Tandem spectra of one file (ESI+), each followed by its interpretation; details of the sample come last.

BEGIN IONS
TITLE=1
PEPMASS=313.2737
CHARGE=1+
57.0699 47 C4H9+
71.0855 35 C5H11+
85.1012 25 C6H13+
95.0855 34 C7H11+
109.1011 43 C8H13+
123.0416 28
181.0835 65
183.0628 32
202.0777 25
313.2738 100 C19H37O3+ (precursor)
END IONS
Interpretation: Ion formula C19H37O3+; adduct and structure open. (p = 1.00). Retention 13.6 min.

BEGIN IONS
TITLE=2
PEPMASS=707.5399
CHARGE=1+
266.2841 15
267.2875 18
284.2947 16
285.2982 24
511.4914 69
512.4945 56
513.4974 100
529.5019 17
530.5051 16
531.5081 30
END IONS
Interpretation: Mass differences fit C6H8O6 to 531.5081. Formula: undetermined. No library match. Retention 13.2 min.

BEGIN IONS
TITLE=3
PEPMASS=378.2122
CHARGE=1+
57.0335 33 C3H5O+
97.0648 100 C6H9O+
99.0440 88 C5H7O2+
99.0804 29 C6H11O+
101.0597 46 C5H9O2+
111.0804 37 C7H11O+
113.0597 50 C6H9O2+
115.0753 31 C6H11O2+
123.0804 48
202.0777 61
END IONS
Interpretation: Ion C17H32NO8+, likely [M+NH4]+ of C17H28O8; structure open. (p = 0.86). Retention 13.1 min.
Ranked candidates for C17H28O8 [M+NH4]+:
C(OCC(COCC1CO1)(COCC1CO1)COCC1CO1)C1CO1 13%
something else 87%

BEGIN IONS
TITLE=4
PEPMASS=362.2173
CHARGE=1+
95.0855 32 C7H11+
97.0648 100 C6H9O+
99.0440 99 C5H7O2+
101.0597 47 C5H9O2+
109.0647 28 C7H9O+
111.0804 39 C7H11O+
113.0597 67 C6H9O2+
115.0753 31 C6H11O2+
123.0804 48
202.0777 40
END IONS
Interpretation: Ion C17H32NO7+, likely [M+NH4]+ of C17H28O7; structure open. (p = 0.86). Retention 13.3 min.

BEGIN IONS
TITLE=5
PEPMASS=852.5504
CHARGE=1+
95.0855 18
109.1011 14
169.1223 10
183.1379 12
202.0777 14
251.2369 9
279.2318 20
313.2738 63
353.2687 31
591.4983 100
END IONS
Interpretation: Fragments with one fitting formula: 169.1223 C10H17O2+, 109.1011 C8H13+, 95.0855 C7H11+. Formula: undetermined. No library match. Retention 13.0 min.

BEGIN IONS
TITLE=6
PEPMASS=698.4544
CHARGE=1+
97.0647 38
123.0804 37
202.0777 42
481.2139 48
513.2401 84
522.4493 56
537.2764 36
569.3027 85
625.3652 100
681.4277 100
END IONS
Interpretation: Mass differences fit NH3 to 681.4277. Fragments with one fitting formula: 97.0647 C6H9O+. Formula: undetermined. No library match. Retention 13.1 min.

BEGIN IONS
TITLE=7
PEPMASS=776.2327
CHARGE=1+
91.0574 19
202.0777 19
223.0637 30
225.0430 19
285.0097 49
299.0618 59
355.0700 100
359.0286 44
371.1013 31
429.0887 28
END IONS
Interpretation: Formula: undetermined. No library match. Retention 13.0 min.

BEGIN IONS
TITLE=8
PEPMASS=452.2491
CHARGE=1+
89.0597 33 C4H9O2+
95.0855 38 C7H11+
97.0647 100 C6H9O+
99.0440 92 C5H7O2+
101.0596 44 C5H9O2+
111.0804 29 C7H11O+
113.0596 51 C6H9O2+
115.0753 29 C6H11O2+
123.0804 50
202.0777 40
END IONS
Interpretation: Tentative composition C20H38NO10+. This ion alone may not settle the call. (p = 0.85). Retention 13.0 min.

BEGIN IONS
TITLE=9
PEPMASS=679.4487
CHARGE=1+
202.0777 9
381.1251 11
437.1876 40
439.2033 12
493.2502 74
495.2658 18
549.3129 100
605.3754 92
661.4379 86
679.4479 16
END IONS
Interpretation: Mass differences fit H2O to 661.4379. Tentative formulas, best first: C42H64O5P+, score 0.47; C32H63N4O11+, score 0.28. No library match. Retention 13.5 min.

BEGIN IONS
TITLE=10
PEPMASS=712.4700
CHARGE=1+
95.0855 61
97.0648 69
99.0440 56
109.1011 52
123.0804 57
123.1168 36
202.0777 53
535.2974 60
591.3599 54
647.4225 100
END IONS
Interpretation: Fragments with one fitting formula: 109.1011 C8H13+, 99.0440 C5H7O2+, 97.0648 C6H9O+, 95.0855 C7H11+. Formula: undetermined. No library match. Retention 13.2 min.

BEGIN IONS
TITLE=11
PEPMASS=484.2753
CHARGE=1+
59.0492 35 C3H7O+
69.0699 32 C5H9+
95.0855 40 C7H11+
97.0648 100 C6H9O+
99.0440 71 C5H7O2+
101.0596 46 C5H9O2+
109.1011 37 C8H13+
113.0596 59 C6H9O2+
123.0804 48
202.0777 45
END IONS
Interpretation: Tentative composition C21H42NO11+. (p = 0.63). Retention 13.2 min.

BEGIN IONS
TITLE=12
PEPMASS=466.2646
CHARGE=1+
69.0699 34 C5H9+
95.0855 43 C7H11+
97.0648 100 C6H9O+
99.0440 77 C5H7O2+
101.0597 52 C5H9O2+
109.0647 33 C7H9O+
113.0597 60 C6H9O2+
115.0753 37 C6H11O2+
123.0804 49
202.0777 55
END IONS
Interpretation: Ion C21H40NO10+, likely [M+NH4]+ of C21H36O10; structure open. (p = 0.89). Retention 13.4 min.

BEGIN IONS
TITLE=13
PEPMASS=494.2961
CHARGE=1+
95.0855 46 C7H11+
97.0647 100 C6H9O+
99.0440 74 C5H7O2+
101.0597 38 C5H9O2+
109.1011 33 C8H13+
111.0804 32 C7H11O+
113.0596 49 C6H9O2+
115.0753 30 C6H11O2+
123.0804 62
202.0777 57
END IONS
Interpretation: Ion C23H44NO10+, likely [M+NH4]+ of C23H40O10; structure open. (p = 0.82). Retention 13.2 min.

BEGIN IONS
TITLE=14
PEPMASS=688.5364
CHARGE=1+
81.0699 5 C6H9+
95.0855 6 C7H11+
228.2322 21 C14H30NO+
266.2842 19 C18H36N+
284.2948 35 C18H38NO+
302.3054 7 C18H40NO2+
476.4826 7 C32H62NO+
494.4931 100 C32H64NO2+
512.5038 32 C32H66NO3+
670.5249 6 C38H72NO8+
END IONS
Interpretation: [M+H]+ of C38H73NO9; probably alpha-glucuronyl ceramide, CCCCCCCCCCCCCCCC(O)C(COC1OC(C(=O)O)C(O)C(O)C1O)NC(=O)CCCCCCCCCCCCC or a near isomer. Likely class: Sphingolipids. (p = 0.75). Retention 13.3 min.
Ranked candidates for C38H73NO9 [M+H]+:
alpha-glucuronyl ceramide, CCCCCCCCCCCCCCCC(O)C(COC1OC(C(=O)O)C(O)C(O)C1O)NC(=O)CCCCCCCCCCCCC 75%
something else 25%

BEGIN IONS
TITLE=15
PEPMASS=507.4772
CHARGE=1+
69.0699 75 C5H9+
83.0855 53 C6H11+
95.0855 71 C7H11+
97.0648 40 C6H9O+
97.1011 51 C7H13+
109.1011 100 C8H13+
111.1168 41 C8H15+
123.1168 65
151.1481 39 C11H19+
489.4667 89 C33H61O2+
END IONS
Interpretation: Ion formula C33H63O3+; adduct and structure open. A better scan would help confirm this. (p = 0.96). Retention 13.3 min.

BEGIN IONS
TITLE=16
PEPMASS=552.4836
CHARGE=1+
71.0855 27 C5H11+
85.1012 19 C6H13+
89.0597 100
97.0648 24 C6H9O+
99.0440 17 C5H7O2+
123.0804 15
133.0859 46
177.1121 14
202.0777 23
535.4569 18 C30H63O7+
END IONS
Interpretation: [M+NH4]+ of C30H62O7; a weak lead is CCCCCCCCCCCCCCCCCCOCCOCCOCCOCCOCCOCCO or something close to it. (p = 0.51). Retention 13.0 min.
Ranked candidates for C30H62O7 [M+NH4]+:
CCCCCCCCCCCCCCCCCCOCCOCCOCCOCCOCCOCCO 37%
something else 63%

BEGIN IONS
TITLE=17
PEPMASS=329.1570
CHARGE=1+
97.0647 16 C6H9O+
113.0596 14 C6H9O2+
123.0416 24 C5H8NaO2+
137.0573 23 C6H10NaO2+
181.0835 13 C8H14NaO3+
183.0627 29 C7H12NaO4+
197.0784 20 C8H14NaO4+
202.0777 22
255.1203 44 C11H20NaO5+
329.1571 100 C14H26NaO7+ (precursor)
END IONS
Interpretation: Ion C14H26NaO7+, likely [M+Na]+ of C14H26O7; structure open. (p = 0.77). Retention 13.3 min.

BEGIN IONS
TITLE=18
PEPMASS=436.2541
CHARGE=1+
69.0699 29 C5H9+
95.0855 35 C7H11+
97.0648 100 C6H9O+
99.0440 98 C5H7O2+
101.0597 44 C5H9O2+
109.1012 29 C8H13+
113.0597 55 C6H9O2+
115.0753 30 C6H11O2+
123.0804 47
202.0777 53
END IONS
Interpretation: Ion C20H38NO9+, likely [M+NH4]+ of C20H34O9; structure open. (p = 0.84). Retention 13.2 min.

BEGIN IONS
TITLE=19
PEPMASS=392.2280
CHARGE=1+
95.0855 24 C7H11+
97.0648 100 C6H9O+
99.0440 72 C5H7O2+
101.0597 44 C5H9O2+
109.0647 26 C7H9O+
111.0804 28 C7H11O+
113.0597 55 C6H9O2+
115.0753 37 C6H11O2+
123.0804 45
202.0777 50
END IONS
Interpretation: Ion C18H34NO8+, likely [M+NH4]+ of C18H30O8; structure open. (p = 0.82). Retention 13.4 min.

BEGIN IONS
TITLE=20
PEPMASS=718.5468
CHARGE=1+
81.0698 3
95.0854 5 C7H11+
109.1011 3
244.2270 9 C14H30NO2+
266.2841 19 C18H36N+
284.2947 22 C18H38NO+
492.4775 8 C32H62NO2+
510.4878 100 C32H64NO3+
511.4913 4
528.4985 28 C32H66NO4+
END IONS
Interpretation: Ion C39H76NO10+, likely [M+H]+ of C39H75NO10; structure open. Likely class: Sphingolipids. (p = 0.93). Retention 13.4 min.
Ranked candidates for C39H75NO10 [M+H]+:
CCCCCCCCCCCCCCCC(O)C(COC1OC(C(=O)OC)C(O)C(O)C1O)NC(=O)C(O)CCCCCCCCCCCC 16%
something else 84%

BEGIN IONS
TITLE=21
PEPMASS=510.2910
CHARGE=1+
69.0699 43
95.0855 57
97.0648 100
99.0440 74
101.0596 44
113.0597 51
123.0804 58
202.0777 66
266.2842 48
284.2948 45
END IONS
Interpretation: Fragments with one fitting formula: 113.0597 C6H9O2+, 101.0596 C5H9O2+, 99.0440 C5H7O2+, 97.0648 C6H9O+, 95.0855 C7H11+, 69.0699 C5H9+. Formula: undetermined. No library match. Retention 13.6 min.

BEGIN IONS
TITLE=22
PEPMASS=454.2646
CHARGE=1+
69.0699 32 C5H9+
95.0855 41 C7H11+
97.0648 100 C6H9O+
99.0440 96 C5H7O2+
101.0597 43 C5H9O2+
109.1011 27 C8H13+
111.0804 26 C7H11O+
113.0596 48 C6H9O2+
123.0804 47
202.0777 72
END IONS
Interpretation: Ion C20H40NO10+, likely [M+NH4]+ of C20H36O10; structure open. (p = 0.85). Retention 13.3 min.

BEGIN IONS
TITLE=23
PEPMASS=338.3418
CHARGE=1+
57.0699 33 C4H9+
69.0699 44 C5H9+
71.0855 26 C5H11+
81.0699 24 C6H9+
83.0855 52 C6H11+
95.0855 29 C7H11+
97.1011 45 C7H13+
202.0777 27
321.3152 38 C22H41O+
338.3418 100 C22H44NO+ (precursor)
END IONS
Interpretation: Ion C22H44NO+, likely [M+H]+ of C22H43NO; structure open. Likely class: Fatty Acyls. (p = 0.95). Retention 13.3 min.

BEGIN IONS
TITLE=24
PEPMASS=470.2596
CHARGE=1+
69.0699 30 C5H9+
71.0491 31 C4H7O+
95.0855 38 C7H11+
97.0648 100 C6H9O+
99.0440 92 C5H7O2+
101.0597 41 C5H9O2+
109.1011 41 C8H13+
113.0596 64 C6H9O2+
123.0804 54
202.0777 100
END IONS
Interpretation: Ion C20H40NO11+, likely [M+NH4]+ of C20H36O11; structure open. (p = 0.87). Retention 13.3 min.

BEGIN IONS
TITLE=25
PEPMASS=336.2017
69.0699 40 C5H9+
81.0699 41 C6H9+
95.0855 58 C7H11+
97.0648 100 C6H9O+
99.0440 41 C5H7O2+
101.0597 87 C5H9O2+
109.1011 38 C8H13+
115.0753 68 C6H11O2+
123.0804 63
319.2996 43
END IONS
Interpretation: Ion C15H30NO7+, likely [M+NH4]+ of C15H26O7; structure open. (p = 0.85). Retention 13.1 min.

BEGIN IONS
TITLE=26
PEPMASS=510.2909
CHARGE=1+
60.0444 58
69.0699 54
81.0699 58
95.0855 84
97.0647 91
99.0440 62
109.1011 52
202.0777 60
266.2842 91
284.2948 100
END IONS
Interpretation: Tentative formulas, best first: C23H44NO11+, score 0.72. Assuming C23H44NO11+: assigned ions: 284.2948 C18H38NO+, 266.2842 C18H36N+, 109.1011 C8H13+, 99.0440 C5H7O2+, 97.0647 C6H9O+, 95.0855 C7H11+, 81.0699 C6H9+, 69.0699 C5H9+. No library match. Retention 13.2 min.

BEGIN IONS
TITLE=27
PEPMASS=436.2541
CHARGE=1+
95.0855 38 C7H11+
97.0647 100 C6H9O+
99.0440 90 C5H7O2+
101.0597 36 C5H9O2+
109.1011 26 C8H13+
111.0804 34 C7H11O+
113.0596 52 C6H9O2+
115.0753 29 C6H11O2+
123.0804 55
202.0777 51
END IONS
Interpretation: Ion C20H38NO9+, likely [M+NH4]+ of C20H34O9; structure open. (p = 0.85). Retention 13.6 min.

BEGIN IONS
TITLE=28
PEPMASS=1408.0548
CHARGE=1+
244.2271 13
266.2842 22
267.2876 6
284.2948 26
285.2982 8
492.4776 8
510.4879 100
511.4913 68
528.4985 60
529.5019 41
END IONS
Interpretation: Tentative composition C76H147N2O20+. Retention 13.1 min.

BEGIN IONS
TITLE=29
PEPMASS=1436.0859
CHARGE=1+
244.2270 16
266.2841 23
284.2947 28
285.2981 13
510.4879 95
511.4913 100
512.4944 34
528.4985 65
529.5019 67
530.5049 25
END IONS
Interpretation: Ion formula C78H151N2O20+; adduct and structure open. This ion alone may not settle the call. Retention 13.5 min.

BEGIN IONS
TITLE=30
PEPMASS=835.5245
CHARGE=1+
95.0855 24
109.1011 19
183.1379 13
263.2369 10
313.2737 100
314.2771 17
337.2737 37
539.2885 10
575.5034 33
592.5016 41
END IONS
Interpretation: Fragments with one fitting formula: 109.1011 C8H13+, 95.0855 C7H11+. Formula: undetermined. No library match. Retention 13.0 min.

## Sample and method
Source given for the study: environmental samples
Preparation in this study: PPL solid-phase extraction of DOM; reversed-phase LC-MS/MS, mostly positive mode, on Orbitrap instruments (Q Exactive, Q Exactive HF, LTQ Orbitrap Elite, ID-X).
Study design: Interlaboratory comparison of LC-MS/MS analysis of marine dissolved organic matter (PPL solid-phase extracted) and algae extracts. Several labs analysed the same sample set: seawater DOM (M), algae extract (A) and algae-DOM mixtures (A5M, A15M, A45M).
This injection: extract: PPL solid-phase extraction; material: algae extract; method: laboratory 19
Project: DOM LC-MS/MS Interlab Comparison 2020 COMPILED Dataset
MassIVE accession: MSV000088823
